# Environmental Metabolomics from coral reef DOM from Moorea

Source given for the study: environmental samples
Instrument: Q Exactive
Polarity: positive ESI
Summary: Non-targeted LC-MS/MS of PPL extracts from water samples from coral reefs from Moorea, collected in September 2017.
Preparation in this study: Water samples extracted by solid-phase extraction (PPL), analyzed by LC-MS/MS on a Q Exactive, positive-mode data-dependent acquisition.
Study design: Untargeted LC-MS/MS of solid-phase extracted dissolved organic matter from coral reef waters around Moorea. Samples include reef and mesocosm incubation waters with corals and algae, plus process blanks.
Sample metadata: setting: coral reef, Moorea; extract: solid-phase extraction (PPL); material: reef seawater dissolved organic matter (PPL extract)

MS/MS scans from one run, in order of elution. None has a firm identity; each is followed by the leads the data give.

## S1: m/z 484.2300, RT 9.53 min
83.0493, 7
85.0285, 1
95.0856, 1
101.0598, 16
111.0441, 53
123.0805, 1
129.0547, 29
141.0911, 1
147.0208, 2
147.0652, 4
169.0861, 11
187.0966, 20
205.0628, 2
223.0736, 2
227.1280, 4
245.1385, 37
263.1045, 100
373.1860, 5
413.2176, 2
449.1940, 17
Mass differences fit H2O + NH3 to 449.1940. Fragments with one fitting formula: 129.0547 C6H9O3+, 111.0441 C6H7O2+, 101.0598 C5H9O2+, 83.0493 C5H7O+.

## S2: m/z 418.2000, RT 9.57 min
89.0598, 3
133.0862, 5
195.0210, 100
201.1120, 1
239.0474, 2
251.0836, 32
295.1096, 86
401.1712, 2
Best ion formula, uncertain: C21H33KNO5+. This ion alone may not settle the call. Much of the strong signal is not assigned to this ion.

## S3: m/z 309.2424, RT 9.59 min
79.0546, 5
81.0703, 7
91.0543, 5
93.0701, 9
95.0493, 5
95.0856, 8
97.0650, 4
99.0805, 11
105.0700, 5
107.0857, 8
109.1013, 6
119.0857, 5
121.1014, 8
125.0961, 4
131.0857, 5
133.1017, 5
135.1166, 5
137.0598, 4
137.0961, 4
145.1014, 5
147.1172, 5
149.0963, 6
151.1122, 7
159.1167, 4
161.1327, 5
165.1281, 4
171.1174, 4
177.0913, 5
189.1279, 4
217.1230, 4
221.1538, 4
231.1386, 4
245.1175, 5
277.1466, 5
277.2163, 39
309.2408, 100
Mass differences fit CH4O to 277.2163. Formula candidates: C19H33O3+ (96% of fragment height). Assuming C19H33O3+: peaks explained: 277.2163 C18H29O2+, 221.1538 C14H21O2+, 165.1281 C11H17O+, 161.1327 C12H17+, 159.1167 C12H15+, 151.1122 C10H15O+, 149.0963 C10H13O+, 147.1172 C11H15+, 145.1014 C11H13+, 137.0961 C9H13O+, 137.0598 C8H9O2+, 135.1166 C10H15+, 133.1017 C10H13+, 131.0857 C10H11+, 125.0961 C8H13O+, 121.1014 C9H13+, 119.0857 C9H11+, 109.1013 C8H13+, 107.0857 C8H11+, 105.0700 C8H9+, 99.0805 C6H11O+, 97.0650 C6H9O+, 95.0856 C7H11+, 95.0493 C6H7O+, 93.0701 C7H9+, 91.0543 C7H7+, 81.0703 C6H9+, 79.0546 C6H7+. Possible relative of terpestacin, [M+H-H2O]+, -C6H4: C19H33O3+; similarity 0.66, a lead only.

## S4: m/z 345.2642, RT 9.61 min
79.0545, 17 <C6H7+>
81.0701, 33 <C6H9+>
83.0857, 14 <C6H11+>
85.1014, 58 <C6H13+>
93.0700, 29 <C7H9+>
95.0856, 41 <C7H11+>
97.1013, 23 <C7H13+>
99.0806, 15 <C6H11O+>
105.0700, 12 <C8H9+>
107.0856, 28 <C8H11+>
109.1013, 19 <C8H13+>
113.0962, 68 <C7H13O+>
119.0856, 12 <C9H11+>
121.1013, 44 <C9H13+>
125.0962, 29 <C8H13O+>
131.0856, 13 <C10H11+>
133.1013, 14 <C10H13+>
135.1169, 15 <C10H15+>
139.1119, 47 <C9H15O+>
141.1275, 23 <C9H17O+>
147.1169, 20 <C11H15+>
149.0963, 25 <C10H13O+>
155.1068, 17 <C9H15O2+>
161.1327, 11 <C12H17+>
165.1276, 26 <C11H17O+>
167.1069, 17 <C10H15O2+>
183.1382, 23 <C11H19O2+>
185.1176, 29 <C10H17O3+>
189.1124, 15 <C9H17O4+>
193.1225, 14
203.1276, 12 <C10H19O4+>
217.1435, 12 <C11H21O4+>
259.2058, 15 <C18H27O+>
277.2163, 100 <C18H29O2+>
295.2267, 66 <C18H31O3+>
309.2423, 31 <C19H33O3+>
Tentatively the lipid FA 18:1;O3 methyl ester (C19H36O5, [M+H]+). Confidence 0.54.

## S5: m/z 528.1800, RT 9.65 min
83.0494, 6 <C5H7O+>
85.0288, 2
95.0858, 2
101.0599, 18 <C5H9O2+>
111.0442, 45 <C6H7O2+>
120.9649, 11 <C3H6Br+>
123.0805, 2
129.0548, 30 <C6H9O3+>
133.1012, 1
141.0911, 2
147.0654, 10 <C6H11O4+>
169.0863, 11 <C9H13O3+>
187.0968, 24 <C9H15O4+>
227.1281, 5 <C12H19O4+>
245.1387, 39 <C12H21O5+>
267.0231, 2
307.0541, 100 <C12H20BrO4+>
373.1866, 6 <C18H29O8+>
413.2180, 4
447.3457, 2
493.1442, 17 <C21H34BrO8+>
C21H39BrNO9+; most likely C21H35BrO9 as [M+NH4]+. No structure assigned. Confidence 0.85.

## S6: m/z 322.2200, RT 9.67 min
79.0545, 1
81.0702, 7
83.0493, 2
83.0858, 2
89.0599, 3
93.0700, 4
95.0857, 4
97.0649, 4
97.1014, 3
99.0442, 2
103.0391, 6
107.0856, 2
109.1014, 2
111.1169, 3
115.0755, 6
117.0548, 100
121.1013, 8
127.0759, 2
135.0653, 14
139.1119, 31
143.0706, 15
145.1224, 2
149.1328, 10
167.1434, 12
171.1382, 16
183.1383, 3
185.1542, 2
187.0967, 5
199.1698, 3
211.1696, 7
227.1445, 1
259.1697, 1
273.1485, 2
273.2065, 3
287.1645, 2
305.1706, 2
Fragments with one fitting formula: 167.1434 C11H19O+, 149.1328 C11H17+, 139.1119 C9H15O+, 121.1013 C9H13+, 117.0548 C5H9O3+, 115.0755 C6H11O2+, 103.0391 C4H7O3+, 81.0702 C6H9+.

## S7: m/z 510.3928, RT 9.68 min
86.0967, 11 <C5H12N+>
104.1072, 100 <C5H14NO+>
124.1124, 7 <C8H14N+>
125.0001, 7 <C2H6O4P+>
184.0737, 15 <C5H15NO4P+>
412.3221, 3
430.3330, 1
510.3931, 19 <C26H57NO6P+ precursor>
Probably LPC O-18:0, C26H56NO6P, as [M+H]+. Confidence 0.76.

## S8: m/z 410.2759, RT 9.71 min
81.0702, 3
83.0858, 1
89.0599, 5 <C4H9O2+>
93.0701, 2
95.0857, 2
97.0650, 2
97.1014, 3
99.0442, 3
101.0598, 1
111.1171, 2
117.0548, 100 <C5H9O3+>
121.1014, 5 <C9H13+>
127.1121, 1
133.0861, 3
139.1120, 15 <C9H15O+>
149.1329, 1
161.0812, 10 <C7H13O4+>
167.1435, 1
171.1383, 12 <C10H19O2+>
177.1123, 2
179.0919, 2
183.1384, 21 <C11H19O2+>
195.1232, 4
199.1695, 2
205.1071, 1
211.1694, 2
C19H40NO8+; most likely C19H36O8 as [M+NH4]+. No structure assigned. Confidence 0.87.

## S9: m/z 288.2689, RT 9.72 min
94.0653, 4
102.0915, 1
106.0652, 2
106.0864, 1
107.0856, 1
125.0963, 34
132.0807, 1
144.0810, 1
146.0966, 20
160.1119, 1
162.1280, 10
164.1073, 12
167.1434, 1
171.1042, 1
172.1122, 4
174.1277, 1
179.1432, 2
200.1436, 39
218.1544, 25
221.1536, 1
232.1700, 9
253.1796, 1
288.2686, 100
Fragments with one fitting formula: 162.1280 C11H16N+, 146.0966 C10H12N+, 106.0652 C7H8N+, 94.0653 C6H8N+.

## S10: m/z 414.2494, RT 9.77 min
81.0701, 2
87.0443, 31 <C4H7O2+>
91.0542, 1
93.0699, 2
95.0856, 2
99.0440, 1
105.0700, 2
107.0854, 2
109.1013, 2
115.0752, 1
117.0548, 5 <C5H9O3+>
119.0857, 2
121.0649, 12 <C8H9O+>
121.1012, 2
131.0857, 2
133.1017, 1
135.0805, 1
145.1011, 1
147.1168, 1
157.1012, 1
159.1172, 1
161.0964, 3
163.0756, 7 <C10H11O2+>
175.1121, 1
177.1277, 100 <C12H17O+>
207.1019, 44 <C12H15O3+>
219.1386, 6 <C14H19O2+>
219.1746, 3
263.1644, 55 <C16H23O3+>
269.1537, 1
273.1482, 1
315.1598, 1
341.1610, 2
365.2009, 2
382.3109, 2
414.2438, 2
C21H36NO7+; most likely C21H32O7 as [M+NH4]+. No structure assigned. Likely class: Benzene and substituted derivatives. Confidence 0.88.

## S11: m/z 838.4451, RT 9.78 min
83.0493, 12 <C5H7O+>
85.0286, 3
95.0856, 3
101.0598, 17 <C5H9O2+>
111.0442, 63 <C6H7O2+>
123.0806, 3
129.0547, 26 <C6H9O3+>
141.0911, 3
147.0653, 7 <C6H11O4+>
169.0861, 29 <C9H13O3+>
187.0967, 100 <C9H15O4+>
227.1281, 29 <C12H19O4+>
245.1385, 70 <C12H21O5+>
373.1862, 34 <C18H29O8+>
413.2172, 3
431.2281, 28 <C21H35O9+>
447.3484, 1
559.2755, 13 <C27H43O12+>
617.3181, 7 <C30H49O13+>
745.3663, 6 <C36H57O16+>
803.4066, 5 <C39H63O17+>
C39H68NO18+; most likely C39H64O18 as [M+NH4]+. No structure assigned. Confidence 0.82.

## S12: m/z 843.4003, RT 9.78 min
79.0546, 2 <C6H7+>
81.0702, 2 <C6H9+>
83.0495, 6 <C5H7O+>
85.0288, 1
95.0859, 1 <C7H11+>
97.1014, 4 <C7H13+>
99.0444, 2 <C5H7O2+>
101.0599, 6 <C5H9O2+>
107.0858, 1 <C8H11+>
111.0443, 21 <C6H7O2+>
123.0809, 1
125.0962, 5 <C8H13O+>
127.0756, 1
129.0549, 7 <C6H9O3+>
141.0910, 1
147.0654, 1
169.0474, 5 <C6H10NaO4+>
169.0861, 7 <C9H13O3+>
187.0968, 15 <C9H15O4+>
191.0676, 3 <C9H12NaO3+>
209.0786, 5 <C9H14NaO4+>
227.0896, 25 <C9H16NaO5+>
227.1263, 7 <C10H20NaO4+>
245.1389, 7 <C12H21O5+>
249.1119, 1
267.1202, 10 <C12H20NaO5+>
355.1373, 10 <C15H24NaO8+>
373.1879, 1
395.1681, 8 <C18H28NaO8+>
413.1790, 34 <C18H30NaO9+>
435.2003, 2 <C21H32NaO8+>
453.2100, 20 <C21H34NaO9+>
581.2585, 1
599.2693, 20
639.2986, 11 <C30H48NaO13+>
843.4001, 100 <C39H64NaO18+ precursor>
Best ion formula, uncertain: C39H64NaO18+. Confidence 0.64.

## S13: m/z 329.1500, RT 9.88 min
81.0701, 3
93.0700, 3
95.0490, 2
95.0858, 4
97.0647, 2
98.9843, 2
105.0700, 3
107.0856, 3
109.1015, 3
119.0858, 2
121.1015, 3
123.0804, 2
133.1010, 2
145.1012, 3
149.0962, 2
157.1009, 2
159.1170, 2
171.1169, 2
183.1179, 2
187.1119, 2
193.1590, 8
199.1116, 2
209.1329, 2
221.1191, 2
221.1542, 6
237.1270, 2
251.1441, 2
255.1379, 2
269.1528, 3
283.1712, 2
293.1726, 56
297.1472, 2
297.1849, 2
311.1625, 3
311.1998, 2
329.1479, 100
Mass differences fit HCl to 293.1726. Fragments with one fitting formula: 145.1012 C11H13+, 109.1015 C8H13+, 107.0856 C8H11+, 105.0700 C8H9+, 95.0858 C7H11+, 93.0700 C7H9+, 81.0701 C6H9+.

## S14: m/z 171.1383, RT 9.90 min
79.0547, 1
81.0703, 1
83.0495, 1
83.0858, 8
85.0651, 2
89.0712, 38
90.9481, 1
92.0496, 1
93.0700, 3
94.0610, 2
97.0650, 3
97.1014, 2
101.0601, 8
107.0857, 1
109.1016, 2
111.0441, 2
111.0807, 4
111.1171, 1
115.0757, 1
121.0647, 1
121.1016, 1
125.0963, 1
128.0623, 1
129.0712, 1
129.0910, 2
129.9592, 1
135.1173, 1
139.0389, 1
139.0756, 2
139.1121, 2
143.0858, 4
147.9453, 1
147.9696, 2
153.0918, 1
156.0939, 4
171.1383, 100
C10H19O2+; most likely C10H18O2 as [M+H]+. No structure assigned.

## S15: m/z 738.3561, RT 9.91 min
81.0702, 11 <C6H9+>
83.0494, 35 <C5H7O+>
87.0443, 4
93.0700, 4 <C7H9+>
95.0859, 5 <C7H11+>
97.0649, 4
101.0601, 22 <C5H9O2+>
104.9829, 6 <C2HO5+>
107.0857, 4 <C8H11+>
109.0651, 4 <C7H9O+>
111.0443, 70 <C6H7O2+>
112.0476, 18
115.0757, 14 <C6H11O2+>
127.0755, 23 <C7H11O2+>
129.0549, 28 <C6H9O3+>
141.0911, 6 <C8H13O2+>
143.0707, 15 <C7H11O3+>
155.0709, 26 <C8H11O3+>
169.0863, 25 <C9H13O3+>
170.0896, 5
187.0970, 100 <C9H15O4+>
188.1003, 41
189.1023, 14
201.1126, 99 <C10H17O4+>
202.1161, 39
203.1187, 20
227.1286, 14 <C12H19O4+>
228.1328, 6
373.1870, 15 <C18H29O8+>
374.1918, 20 <C28H24N+>
375.1921, 18
387.2015, 13 <C19H31O8+>
388.2049, 19 <C26H28O3+•>
389.2082, 18
561.2810, 6
575.2950, 13 <C27H45NO12+•>
Ion formula C33H56NO17+; adduct and structure open. Likely class: Carboxylic acids and derivatives. This scan alone may not settle the call. Confidence 0.93.
